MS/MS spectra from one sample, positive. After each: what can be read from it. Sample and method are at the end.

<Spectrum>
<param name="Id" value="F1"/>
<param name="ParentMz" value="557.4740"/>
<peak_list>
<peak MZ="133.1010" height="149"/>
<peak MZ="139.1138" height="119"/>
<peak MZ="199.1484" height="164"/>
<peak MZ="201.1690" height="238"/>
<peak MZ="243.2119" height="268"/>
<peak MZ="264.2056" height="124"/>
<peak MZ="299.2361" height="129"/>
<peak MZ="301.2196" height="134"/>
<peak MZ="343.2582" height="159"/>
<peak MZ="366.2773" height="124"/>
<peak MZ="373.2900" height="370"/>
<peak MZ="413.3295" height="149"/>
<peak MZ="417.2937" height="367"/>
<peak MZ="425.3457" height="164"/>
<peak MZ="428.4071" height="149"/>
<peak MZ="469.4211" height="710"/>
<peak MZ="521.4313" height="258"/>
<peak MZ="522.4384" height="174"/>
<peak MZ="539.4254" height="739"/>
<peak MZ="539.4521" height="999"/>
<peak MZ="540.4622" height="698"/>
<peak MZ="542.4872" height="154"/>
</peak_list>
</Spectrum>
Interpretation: Precursor loses H2O + NH3 to 522.4384. Elutes at 8.1 min.

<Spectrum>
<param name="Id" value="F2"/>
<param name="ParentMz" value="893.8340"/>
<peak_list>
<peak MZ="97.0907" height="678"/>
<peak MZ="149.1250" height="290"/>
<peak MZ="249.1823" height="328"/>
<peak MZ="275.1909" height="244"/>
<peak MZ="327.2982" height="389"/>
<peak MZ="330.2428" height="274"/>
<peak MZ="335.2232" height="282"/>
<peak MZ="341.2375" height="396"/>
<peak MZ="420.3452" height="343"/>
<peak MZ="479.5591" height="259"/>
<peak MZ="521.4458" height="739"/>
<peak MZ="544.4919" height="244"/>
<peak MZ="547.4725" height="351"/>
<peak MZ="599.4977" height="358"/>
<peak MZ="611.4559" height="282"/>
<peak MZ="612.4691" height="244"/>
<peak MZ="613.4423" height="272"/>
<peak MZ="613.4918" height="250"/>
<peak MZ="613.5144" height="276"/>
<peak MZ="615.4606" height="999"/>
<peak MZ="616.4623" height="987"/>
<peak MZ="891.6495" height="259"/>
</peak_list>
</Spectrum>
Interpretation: Best ion formula, uncertain: C60H109O4+. Much of the strong signal is not assigned to this ion. Elutes at 8.1 min.

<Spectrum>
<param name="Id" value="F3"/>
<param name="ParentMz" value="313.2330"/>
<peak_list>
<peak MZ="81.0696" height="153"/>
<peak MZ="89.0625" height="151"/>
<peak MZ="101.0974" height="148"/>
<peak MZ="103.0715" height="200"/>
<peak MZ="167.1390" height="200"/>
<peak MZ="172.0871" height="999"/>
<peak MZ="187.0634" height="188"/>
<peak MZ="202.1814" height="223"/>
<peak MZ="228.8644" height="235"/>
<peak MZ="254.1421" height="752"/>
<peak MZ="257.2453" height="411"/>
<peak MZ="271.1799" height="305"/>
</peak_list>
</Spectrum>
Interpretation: Not annotated. Elutes at 8.1 min.

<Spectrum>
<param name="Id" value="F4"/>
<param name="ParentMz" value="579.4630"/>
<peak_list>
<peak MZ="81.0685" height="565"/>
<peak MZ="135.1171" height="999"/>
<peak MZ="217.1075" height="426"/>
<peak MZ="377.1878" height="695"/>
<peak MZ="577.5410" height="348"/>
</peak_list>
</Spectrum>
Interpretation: Best ion formula, uncertain: C35H63O6+. Elutes at 8.2 min.

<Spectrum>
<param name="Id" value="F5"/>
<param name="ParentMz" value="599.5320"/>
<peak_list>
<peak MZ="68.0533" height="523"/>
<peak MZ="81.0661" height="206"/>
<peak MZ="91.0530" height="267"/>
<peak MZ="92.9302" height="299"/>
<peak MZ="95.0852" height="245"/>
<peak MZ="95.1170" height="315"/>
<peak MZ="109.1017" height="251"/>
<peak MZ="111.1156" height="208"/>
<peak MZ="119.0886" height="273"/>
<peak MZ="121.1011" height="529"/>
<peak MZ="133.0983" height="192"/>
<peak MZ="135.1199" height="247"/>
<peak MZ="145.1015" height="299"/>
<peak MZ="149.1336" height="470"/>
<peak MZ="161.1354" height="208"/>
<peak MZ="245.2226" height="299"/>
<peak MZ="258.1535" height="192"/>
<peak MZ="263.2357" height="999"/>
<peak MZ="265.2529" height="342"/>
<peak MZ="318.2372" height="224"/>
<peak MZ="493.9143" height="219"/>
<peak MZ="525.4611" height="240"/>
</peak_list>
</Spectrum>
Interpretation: Not annotated. Elutes at 8.2 min.

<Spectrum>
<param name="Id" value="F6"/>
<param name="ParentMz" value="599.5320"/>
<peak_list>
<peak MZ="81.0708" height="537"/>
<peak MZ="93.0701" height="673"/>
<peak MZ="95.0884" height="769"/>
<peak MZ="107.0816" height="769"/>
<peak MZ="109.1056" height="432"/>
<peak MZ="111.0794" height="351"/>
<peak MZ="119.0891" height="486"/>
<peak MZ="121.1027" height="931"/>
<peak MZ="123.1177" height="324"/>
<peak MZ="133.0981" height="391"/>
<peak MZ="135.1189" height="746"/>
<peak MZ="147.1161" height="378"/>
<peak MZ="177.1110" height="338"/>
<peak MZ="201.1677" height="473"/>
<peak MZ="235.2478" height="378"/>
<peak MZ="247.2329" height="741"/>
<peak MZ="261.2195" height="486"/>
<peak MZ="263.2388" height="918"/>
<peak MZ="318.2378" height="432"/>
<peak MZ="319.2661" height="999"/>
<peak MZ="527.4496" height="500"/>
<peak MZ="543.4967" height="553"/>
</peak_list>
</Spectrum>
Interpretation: No annotation. Elutes at 8.2 min.

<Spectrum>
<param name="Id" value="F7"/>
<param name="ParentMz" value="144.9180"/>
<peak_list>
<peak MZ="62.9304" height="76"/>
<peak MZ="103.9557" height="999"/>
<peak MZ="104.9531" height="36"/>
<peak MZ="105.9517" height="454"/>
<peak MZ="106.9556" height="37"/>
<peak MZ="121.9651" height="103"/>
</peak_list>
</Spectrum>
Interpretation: Likely inorganic or metal-containing ion. (p = 0.80). Elutes at 8.2 min.

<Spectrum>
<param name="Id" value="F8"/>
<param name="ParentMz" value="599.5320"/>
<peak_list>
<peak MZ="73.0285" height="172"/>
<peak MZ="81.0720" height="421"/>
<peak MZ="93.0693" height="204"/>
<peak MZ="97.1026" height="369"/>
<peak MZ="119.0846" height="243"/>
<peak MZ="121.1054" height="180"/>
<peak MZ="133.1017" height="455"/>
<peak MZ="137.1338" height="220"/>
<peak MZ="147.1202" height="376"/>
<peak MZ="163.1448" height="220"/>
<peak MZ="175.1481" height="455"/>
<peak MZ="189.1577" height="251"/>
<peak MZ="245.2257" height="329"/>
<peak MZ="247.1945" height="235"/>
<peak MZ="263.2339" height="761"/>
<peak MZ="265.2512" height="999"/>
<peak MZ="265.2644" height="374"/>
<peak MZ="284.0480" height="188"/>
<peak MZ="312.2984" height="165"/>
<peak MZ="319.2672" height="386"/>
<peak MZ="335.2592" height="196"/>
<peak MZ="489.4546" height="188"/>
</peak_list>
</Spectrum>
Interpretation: Unknown. Elutes at 8.2 min.

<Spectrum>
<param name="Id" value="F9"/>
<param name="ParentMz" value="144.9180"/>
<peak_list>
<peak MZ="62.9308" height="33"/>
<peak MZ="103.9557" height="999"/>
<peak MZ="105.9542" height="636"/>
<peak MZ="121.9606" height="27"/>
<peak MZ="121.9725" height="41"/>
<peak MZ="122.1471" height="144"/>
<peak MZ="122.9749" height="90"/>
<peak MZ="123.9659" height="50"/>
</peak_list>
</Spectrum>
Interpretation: Likely inorganic or metal-containing ion. (p = 0.80). Elutes at 8.3 min.

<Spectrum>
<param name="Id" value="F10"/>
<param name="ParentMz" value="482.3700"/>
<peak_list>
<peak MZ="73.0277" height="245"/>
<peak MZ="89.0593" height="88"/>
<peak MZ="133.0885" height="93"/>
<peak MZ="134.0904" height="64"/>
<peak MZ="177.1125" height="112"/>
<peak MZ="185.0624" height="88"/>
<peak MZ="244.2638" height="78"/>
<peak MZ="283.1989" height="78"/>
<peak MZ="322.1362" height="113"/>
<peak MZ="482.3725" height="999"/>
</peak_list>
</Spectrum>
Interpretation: Best ion formula, uncertain: C24H52NO8+. The call may need more than this one scan. (p = 0.72). Elutes at 8.3 min.
Peak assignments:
  73.0277: C3H5O2+
  89.0593: C4H9O2+
  177.1125: C8H17O4+
  244.2638: C15H34NO+
  482.3725: precursor

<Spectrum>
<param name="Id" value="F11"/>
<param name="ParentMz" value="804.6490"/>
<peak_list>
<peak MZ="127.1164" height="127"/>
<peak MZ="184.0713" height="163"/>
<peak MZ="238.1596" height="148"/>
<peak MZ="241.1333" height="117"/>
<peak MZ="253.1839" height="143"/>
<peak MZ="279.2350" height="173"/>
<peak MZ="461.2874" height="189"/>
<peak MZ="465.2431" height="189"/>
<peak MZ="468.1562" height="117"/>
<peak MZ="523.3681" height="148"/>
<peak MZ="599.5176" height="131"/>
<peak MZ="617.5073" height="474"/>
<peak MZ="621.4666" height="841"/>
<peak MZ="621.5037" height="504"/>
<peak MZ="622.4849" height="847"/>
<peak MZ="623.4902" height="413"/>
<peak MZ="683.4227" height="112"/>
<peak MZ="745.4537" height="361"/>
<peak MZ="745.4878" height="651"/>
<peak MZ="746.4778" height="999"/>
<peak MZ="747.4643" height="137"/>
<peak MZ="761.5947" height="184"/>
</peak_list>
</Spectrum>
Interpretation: Best ion formula, uncertain: C45H91NO8P+. Elutes at 8.3 min.

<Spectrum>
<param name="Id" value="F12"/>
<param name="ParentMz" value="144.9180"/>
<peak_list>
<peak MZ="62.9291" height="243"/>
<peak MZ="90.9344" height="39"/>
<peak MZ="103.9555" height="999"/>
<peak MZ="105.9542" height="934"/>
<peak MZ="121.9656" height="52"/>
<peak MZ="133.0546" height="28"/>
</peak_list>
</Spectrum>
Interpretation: Likely inorganic or metal-containing ion. (p = 0.80). Elutes at 8.3 min.

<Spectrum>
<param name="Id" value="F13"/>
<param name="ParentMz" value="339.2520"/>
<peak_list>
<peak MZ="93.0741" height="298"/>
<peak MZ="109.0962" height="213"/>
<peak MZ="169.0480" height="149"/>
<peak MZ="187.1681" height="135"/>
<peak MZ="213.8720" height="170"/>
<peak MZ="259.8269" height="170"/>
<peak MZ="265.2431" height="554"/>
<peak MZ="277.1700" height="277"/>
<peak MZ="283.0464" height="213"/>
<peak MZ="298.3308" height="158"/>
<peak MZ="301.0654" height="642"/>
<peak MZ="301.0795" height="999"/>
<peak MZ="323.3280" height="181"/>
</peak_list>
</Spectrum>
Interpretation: Best ion formula, uncertain: C20H35O4+. A better scan would help confirm this. Elutes at 8.3 min.

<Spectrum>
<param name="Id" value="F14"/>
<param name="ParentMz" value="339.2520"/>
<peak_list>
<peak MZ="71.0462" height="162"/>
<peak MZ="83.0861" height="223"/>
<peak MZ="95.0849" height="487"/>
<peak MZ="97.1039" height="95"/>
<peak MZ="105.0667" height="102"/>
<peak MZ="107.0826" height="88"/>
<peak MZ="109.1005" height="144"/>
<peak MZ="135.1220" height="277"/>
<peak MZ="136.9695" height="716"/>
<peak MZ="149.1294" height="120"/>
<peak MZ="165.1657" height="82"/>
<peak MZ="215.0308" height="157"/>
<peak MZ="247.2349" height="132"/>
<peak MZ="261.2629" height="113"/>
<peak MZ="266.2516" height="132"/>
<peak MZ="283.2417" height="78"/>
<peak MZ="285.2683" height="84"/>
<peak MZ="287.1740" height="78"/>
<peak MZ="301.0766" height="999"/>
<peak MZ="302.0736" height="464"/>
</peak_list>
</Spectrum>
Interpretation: Best ion formula, uncertain: C20H35O4+. A better scan would help confirm this. Elutes at 8.4 min.

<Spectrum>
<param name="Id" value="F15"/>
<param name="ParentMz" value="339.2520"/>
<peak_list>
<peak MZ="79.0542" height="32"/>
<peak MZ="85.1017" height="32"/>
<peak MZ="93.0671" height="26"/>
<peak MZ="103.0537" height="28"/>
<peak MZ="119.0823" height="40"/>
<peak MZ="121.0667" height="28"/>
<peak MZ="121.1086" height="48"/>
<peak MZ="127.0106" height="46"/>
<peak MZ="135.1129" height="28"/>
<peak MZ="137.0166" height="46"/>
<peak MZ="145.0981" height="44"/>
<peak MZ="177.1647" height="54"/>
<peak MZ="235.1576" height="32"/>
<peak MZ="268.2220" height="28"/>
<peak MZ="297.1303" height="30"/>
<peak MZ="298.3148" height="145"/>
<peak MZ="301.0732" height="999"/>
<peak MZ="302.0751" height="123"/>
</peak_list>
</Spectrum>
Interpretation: Best ion formula, uncertain: C20H35O4+. A better scan would help confirm this. Elutes at 8.4 min.

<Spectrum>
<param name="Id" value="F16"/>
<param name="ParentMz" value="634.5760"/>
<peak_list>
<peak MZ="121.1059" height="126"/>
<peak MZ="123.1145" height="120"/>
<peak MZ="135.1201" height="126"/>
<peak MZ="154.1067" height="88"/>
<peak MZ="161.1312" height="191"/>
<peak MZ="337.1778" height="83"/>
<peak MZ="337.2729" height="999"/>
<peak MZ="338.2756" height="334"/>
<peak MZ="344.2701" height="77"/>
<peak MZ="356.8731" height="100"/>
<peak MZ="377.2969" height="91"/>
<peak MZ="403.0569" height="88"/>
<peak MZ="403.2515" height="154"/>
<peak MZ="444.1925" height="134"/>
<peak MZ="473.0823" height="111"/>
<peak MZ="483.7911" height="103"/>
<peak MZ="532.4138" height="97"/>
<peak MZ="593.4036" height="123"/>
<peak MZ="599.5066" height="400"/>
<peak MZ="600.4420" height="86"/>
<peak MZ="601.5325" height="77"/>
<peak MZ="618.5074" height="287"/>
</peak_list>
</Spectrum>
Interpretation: Best ion formula, uncertain: C40H76NO4+. A better scan would help confirm this. Much of the strong signal is not assigned to this ion. Elutes at 8.4 min.

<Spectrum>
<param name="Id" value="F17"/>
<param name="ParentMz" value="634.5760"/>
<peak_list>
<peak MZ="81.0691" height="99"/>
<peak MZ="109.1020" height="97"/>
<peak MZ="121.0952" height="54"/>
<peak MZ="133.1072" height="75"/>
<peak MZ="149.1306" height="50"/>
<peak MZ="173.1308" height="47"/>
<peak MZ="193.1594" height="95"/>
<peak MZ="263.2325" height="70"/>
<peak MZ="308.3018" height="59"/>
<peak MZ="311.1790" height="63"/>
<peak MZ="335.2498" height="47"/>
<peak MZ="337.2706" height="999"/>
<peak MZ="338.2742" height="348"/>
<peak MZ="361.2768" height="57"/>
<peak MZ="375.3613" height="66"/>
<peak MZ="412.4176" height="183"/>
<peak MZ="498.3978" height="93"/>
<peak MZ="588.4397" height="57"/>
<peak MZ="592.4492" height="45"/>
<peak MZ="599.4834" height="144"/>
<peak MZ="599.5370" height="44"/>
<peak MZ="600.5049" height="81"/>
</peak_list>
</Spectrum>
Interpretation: Best ion formula, uncertain: C40H76NO4+. A better scan would help confirm this. Elutes at 8.4 min.

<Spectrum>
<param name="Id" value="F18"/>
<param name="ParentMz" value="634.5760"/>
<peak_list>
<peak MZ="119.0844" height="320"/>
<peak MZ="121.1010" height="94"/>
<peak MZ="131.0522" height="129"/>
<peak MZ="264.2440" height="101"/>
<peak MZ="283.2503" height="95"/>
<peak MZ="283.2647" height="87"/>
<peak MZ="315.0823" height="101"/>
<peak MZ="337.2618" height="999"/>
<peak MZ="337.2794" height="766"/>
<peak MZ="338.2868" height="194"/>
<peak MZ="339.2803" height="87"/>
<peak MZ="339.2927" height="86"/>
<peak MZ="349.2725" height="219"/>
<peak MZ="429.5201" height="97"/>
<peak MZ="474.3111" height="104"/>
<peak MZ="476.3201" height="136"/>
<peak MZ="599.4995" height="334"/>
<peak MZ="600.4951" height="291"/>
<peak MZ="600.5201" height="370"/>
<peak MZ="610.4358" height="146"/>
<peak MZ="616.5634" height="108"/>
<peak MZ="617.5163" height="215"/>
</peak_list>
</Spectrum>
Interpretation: Best ion formula, uncertain: C40H76NO4+. A better scan would help confirm this. Elutes at 8.4 min.

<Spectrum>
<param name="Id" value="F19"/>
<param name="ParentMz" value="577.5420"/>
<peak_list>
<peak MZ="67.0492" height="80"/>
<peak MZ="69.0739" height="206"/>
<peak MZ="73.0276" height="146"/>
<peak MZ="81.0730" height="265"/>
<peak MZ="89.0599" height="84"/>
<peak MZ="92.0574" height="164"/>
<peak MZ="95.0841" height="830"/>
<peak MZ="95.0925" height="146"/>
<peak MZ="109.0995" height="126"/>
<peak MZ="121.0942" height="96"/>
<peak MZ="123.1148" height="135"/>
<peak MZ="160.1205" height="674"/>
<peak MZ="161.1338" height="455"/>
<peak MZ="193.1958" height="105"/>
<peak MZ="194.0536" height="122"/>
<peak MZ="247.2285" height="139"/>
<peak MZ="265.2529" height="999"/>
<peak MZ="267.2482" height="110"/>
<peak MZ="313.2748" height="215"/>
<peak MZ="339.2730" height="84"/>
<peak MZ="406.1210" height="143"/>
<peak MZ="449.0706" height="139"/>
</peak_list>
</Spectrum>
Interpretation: No confident match or formula. Elutes at 8.4 min.

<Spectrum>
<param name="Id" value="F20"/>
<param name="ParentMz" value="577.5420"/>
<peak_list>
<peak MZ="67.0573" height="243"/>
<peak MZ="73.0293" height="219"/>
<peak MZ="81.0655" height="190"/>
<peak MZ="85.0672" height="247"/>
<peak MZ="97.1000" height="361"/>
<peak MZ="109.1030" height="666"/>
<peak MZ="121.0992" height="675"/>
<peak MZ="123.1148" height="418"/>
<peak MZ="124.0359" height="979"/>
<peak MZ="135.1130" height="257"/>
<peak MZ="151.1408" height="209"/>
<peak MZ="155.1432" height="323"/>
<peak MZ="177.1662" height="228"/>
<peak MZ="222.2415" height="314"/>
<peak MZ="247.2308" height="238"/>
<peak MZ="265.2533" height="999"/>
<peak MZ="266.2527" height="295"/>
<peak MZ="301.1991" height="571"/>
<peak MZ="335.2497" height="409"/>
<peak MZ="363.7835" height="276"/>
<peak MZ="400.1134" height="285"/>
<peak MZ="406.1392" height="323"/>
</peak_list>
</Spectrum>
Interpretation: No confident match or formula. Elutes at 8.4 min.

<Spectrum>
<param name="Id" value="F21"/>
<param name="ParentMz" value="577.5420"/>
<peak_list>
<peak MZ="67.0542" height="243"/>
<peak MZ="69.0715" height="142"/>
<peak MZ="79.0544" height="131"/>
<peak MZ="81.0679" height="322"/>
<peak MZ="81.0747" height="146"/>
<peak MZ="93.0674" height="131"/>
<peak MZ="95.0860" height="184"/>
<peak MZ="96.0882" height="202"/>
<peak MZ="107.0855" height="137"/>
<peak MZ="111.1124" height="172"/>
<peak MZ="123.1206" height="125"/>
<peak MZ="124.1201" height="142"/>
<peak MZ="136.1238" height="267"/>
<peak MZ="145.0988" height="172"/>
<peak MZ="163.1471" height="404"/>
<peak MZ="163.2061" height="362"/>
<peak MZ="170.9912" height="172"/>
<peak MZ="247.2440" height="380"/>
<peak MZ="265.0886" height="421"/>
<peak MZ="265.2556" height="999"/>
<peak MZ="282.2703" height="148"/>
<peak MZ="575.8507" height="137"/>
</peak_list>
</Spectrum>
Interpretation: Unknown. Elutes at 8.4 min.

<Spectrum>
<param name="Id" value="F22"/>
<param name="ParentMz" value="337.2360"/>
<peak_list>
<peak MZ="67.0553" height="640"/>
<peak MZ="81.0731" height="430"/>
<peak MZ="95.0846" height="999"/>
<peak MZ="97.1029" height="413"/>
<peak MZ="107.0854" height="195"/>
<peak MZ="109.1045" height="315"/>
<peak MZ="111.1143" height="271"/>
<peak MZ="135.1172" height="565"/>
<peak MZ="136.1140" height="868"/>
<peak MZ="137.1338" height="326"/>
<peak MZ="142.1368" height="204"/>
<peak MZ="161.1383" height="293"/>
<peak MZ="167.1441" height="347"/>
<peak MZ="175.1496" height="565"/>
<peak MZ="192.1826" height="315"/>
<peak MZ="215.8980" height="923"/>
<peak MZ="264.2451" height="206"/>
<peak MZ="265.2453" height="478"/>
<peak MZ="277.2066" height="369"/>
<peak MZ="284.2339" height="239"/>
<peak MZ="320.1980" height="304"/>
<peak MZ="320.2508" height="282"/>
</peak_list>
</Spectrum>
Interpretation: Best ion formula, uncertain: C18H34NaO4+. The call may need more than this one scan. Elutes at 8.5 min.

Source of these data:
Mass spectrometer: Xevo TQ MS
Run type: blank
Dataset: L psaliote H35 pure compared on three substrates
